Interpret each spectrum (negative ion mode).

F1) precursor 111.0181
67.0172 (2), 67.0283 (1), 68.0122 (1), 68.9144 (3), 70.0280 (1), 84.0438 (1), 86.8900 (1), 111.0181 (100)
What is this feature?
Neutral losses: HNCO to 68.0122, CO2 to 67.0283. RT 396 s. Energy setting: 30.

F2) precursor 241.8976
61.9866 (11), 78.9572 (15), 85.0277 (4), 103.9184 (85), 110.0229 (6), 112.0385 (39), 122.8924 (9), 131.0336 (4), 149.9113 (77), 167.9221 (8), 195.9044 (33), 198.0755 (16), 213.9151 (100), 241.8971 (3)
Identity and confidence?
Reads as inorganic or metal-containing ion. Estimated probability 0.80. RT 396 s. Energy setting: 30.

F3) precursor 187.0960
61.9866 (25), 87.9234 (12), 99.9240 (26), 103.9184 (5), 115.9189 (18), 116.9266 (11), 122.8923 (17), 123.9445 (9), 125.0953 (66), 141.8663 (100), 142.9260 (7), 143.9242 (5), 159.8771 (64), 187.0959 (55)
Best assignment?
Best ion formula, uncertain: C9H15O4-. Some main peaks are unassigned, so the spectrum may be mixed. The spectrum may be mixed. RT 396 s. Energy setting: 30.

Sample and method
Source: Homo sapiens
This injection: method: negative mode, HSS T3 reversed phase; material: colorectal cancer cells; time: 72 h pyruvate deprivation; treatment: nicotinamide 10 mM for 6 h, then pyruvate deprivation; strain: RKO; genotype: SIRT3 knockdown (shSIRT3)
Dataset: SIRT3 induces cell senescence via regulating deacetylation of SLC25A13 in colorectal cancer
